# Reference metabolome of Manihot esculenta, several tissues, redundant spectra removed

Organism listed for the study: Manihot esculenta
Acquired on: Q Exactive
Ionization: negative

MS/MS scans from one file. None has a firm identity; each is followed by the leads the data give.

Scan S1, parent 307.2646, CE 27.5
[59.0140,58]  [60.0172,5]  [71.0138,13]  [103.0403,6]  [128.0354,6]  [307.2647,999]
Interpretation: Tentative formulas, best first: C20H35O2- 0.63. If right, neutral C20H36O2, [M-H]-. Under C20H35O2-: fragments: 71.0138 C3H3O2-, 59.0140 C2H3O2-. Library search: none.

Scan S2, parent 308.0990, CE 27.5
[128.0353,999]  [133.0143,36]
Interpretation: Ion formula probably C11H18NO9-.
Fragment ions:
128.0353 C5H6NO3-
Possible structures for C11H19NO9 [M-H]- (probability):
NC(CCC(=O)OC1OC(CO)C(O)C(O)C1O)C(=O)O: 0.22
NC(CCC(=O)O)C(=O)OCC(O)C(O)C(O)C(O)C=O: 0.03
none of these: 0.75

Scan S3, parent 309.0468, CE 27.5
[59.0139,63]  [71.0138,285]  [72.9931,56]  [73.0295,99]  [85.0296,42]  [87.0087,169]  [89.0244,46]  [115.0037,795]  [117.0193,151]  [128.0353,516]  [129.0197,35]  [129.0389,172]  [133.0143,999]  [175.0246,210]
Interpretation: Ion formula probably C10H13O11-.
Fragment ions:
59.0139 C2H3O2-
71.0138 C3H3O2-
72.9931 C2HO3-
73.0295 C3H5O2-
85.0296 C4H5O2-
87.0087 C3H3O3-
89.0244 C3H5O3-
115.0037 C4H3O4-
117.0193 C4H5O4-
133.0143 C4H5O5-
175.0246 C6H7O6-

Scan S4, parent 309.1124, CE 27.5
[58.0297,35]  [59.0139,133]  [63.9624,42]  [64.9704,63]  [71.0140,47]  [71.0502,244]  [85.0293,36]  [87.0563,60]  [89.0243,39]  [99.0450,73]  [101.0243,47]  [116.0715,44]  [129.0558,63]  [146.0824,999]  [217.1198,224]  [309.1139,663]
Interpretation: Tentative formulas, best first: C11H21N2O6S- 0.66. If right, neutral C11H22N2O6S, [M-H]-. Under C11H21N2O6S-: fragment formulas: 217.1198 C9H17N2O4-, 146.0824 C6H12NO3-, 129.0558 C6H9O3-, 116.0715 C5H10NO2-, 101.0243 C4H5O3-, 99.0450 C5H7O2-, 87.0563 C3H7N2O-, 71.0502 C4H7O-, 71.0140 C3H3O2-, 64.9704 HO2S-, 59.0139 C2H3O2-. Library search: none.

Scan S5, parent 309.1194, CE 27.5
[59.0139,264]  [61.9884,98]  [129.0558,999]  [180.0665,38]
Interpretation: Mass differences fit C6H12O6 to 129.0558. Tentative formulas, best first: C12H21O9- 0.68; C13H17N4O5- 0.21. Under C12H21O9-: main product ions: 129.0558 C6H9O3-, 59.0139 C2H3O2-. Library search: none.

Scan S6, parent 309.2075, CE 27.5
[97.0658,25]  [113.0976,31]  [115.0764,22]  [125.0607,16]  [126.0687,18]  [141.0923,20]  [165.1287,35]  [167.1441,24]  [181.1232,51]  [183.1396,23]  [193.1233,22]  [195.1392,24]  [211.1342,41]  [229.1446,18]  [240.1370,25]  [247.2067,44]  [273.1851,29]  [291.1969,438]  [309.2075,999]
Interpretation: Tentatively the lipid FA 18:3;O2 (C18H30O4, [M-H]-).
Fragment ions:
97.0658 C6H9O-
113.0976 C7H13O-
115.0764 C6H11O2-
141.0923 C8H13O2-
165.1287 C11H17O-
167.1441 C11H19O-
181.1232 C11H17O2-
183.1396 C11H19O2-
193.1233 C12H17O2-
195.1392 C12H19O2-
211.1342 C12H19O3- (loss of C6H10O)
229.1446 C12H21O4- (loss of C6H8)
247.2067 C17H27O- (loss of CH2O3)
273.1851 C18H25O2- (loss of 2 H2O)
291.1969 C18H27O3- (loss of H2O)
309.2075 C18H29O4- (precursor)

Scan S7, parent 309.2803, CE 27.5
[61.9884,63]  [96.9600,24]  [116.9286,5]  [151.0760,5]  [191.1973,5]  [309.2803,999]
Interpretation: Ion formula probably C20H37O2-.

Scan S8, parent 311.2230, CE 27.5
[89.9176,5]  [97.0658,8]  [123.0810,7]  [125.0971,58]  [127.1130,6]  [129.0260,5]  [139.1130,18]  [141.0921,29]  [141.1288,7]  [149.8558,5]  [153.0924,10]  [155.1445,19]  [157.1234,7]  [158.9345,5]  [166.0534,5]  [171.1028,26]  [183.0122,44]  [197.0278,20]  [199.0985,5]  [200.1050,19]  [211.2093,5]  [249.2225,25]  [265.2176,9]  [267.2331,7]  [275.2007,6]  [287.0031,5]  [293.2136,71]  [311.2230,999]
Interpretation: Ion formula C18H31O4-; adduct and structure open. Class: Fatty Acyls.
Fragment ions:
97.0658 C6H9O-
123.0810 C8H11O-
125.0971 C8H13O-
127.1130 C8H15O-
139.1130 C9H15O-
141.0921 C8H13O2-
141.1288 C9H17O-
153.0924 C9H13O2-
155.1445 C10H19O-
157.1234 C9H17O2-
171.1028 C9H15O3-
249.2225 C17H29O- (loss of CH2O3)
265.2176 C17H29O2- (loss of CH2O2)
267.2331 C17H31O2- (loss of CO2)
275.2007 C18H27O2- (loss of 2 H2O)
311.2230 C18H31O4- (precursor)

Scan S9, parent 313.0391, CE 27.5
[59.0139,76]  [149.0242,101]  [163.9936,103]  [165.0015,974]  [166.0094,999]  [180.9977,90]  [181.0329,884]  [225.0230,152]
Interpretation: Fragments with one fitting formula: 59.0139 C2H3O2-. Tentative formulas, best first: C13H13O7S- 0.34. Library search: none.

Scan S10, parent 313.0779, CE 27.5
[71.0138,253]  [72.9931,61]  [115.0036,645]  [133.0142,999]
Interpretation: Ion formula probably C10H17O11-.
Fragment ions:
71.0138 C3H3O2-
72.9931 C2HO3-
115.0036 C4H3O4-
133.0142 C4H5O5-

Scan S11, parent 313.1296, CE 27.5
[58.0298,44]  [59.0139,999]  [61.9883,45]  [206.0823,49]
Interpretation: Fragments with one fitting formula: 59.0139 C2H3O2-. Tentative formulas, best first: C16H17N4O3- 0.16. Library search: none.

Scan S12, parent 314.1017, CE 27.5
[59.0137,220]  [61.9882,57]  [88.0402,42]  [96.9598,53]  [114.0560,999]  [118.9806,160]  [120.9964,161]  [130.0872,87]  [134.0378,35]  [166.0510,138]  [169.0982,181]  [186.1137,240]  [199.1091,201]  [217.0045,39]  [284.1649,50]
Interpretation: Fragments with one fitting formula: 169.0982 C8H13N2O2-, 130.0872 C6H12NO2-, 114.0560 C5H8NO2-, 59.0137 C2H3O2-. Formula: undetermined. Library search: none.

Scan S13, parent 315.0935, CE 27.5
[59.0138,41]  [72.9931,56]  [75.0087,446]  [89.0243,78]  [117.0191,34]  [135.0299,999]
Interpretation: Mass differences fit C6H12O6 to 135.0299. Fragments with one fitting formula: 89.0243 C3H5O3-, 75.0087 C2H3O3-, 72.9931 C2HO3-. Formula: undetermined. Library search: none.

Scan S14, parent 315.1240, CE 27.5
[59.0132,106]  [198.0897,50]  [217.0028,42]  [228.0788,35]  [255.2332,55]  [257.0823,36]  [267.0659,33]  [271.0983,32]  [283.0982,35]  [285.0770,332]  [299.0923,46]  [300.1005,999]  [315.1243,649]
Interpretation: [M-H]- of C18H20O5; a weak lead is Combretastatin A4, COc1ccc(C=Cc2cc(OC)c(OC)c(OC)c2)cc1O or something close to it.
Fragment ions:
59.0132 C2H3O2-
285.0770 C16H13O5- (loss of C2H6)
299.0923 C17H15O5- (loss of CH4)
300.1005 C17H16O5-•
315.1243 C18H19O5- (precursor)
Possible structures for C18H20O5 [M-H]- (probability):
Combretastatin A4, COc1ccc(C=Cc2cc(OC)c(OC)c(OC)c2)cc1O: 0.47
none of these: 0.53

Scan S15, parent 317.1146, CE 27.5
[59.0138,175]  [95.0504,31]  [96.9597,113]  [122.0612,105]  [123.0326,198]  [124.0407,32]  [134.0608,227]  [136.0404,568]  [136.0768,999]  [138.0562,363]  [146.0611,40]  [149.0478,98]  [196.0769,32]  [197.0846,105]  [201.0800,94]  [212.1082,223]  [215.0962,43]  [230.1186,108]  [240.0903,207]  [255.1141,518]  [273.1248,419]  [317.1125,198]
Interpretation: [M-H]- of C16H18N2O5; a weak lead is C=CC1=C(C)C(O)(C=C2NC(=O)C(CCC(=O)O)=C2C)NC1=O or something close to it.
Fragment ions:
59.0138 C2H3O2-
122.0612 C7H8NO-
123.0326 C6H5NO2-•
134.0608 C8H8NO-
136.0404 C7H6NO2-
136.0768 C8H10NO-
138.0562 C7H8NO2-
146.0611 C9H8NO-
197.0846 C13H11NO-•
212.1082 C14H14NO-
230.1186 C14H16NO2- (loss of C2HNO3)
240.0903 C14H12N2O2-•
255.1141 C15H15N2O2- (loss of CH2O3)
273.1248 C15H17N2O3- (loss of CO2)
317.1125 C16H17N2O5- (precursor)
Possible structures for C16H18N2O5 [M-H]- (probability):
C=CC1=C(C)C(=O)NC1(O)C=C1NC(=O)C(CCC(=O)O)=C1C: 0.16
C=CC1=C(C)C(O)(C=C2NC(=O)C(CCC(=O)O)=C2C)NC1=O: 0.11
C=CC1=C(C)C(=CC2(O)NC(=O)C(CCC(=O)O)=C2C)NC1=O: 0.05
none of these: 0.68

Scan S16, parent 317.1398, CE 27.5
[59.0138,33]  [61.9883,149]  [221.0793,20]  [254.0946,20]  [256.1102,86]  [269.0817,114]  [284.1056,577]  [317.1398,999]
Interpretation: Ion formula probably C18H21O5-.
Fragment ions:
59.0138 C2H3O2-
256.1102 C16H16O3-•
269.0817 C16H13O4- (loss of C2H8O)
284.1056 C17H16O4-•
317.1398 C18H21O5- (precursor)
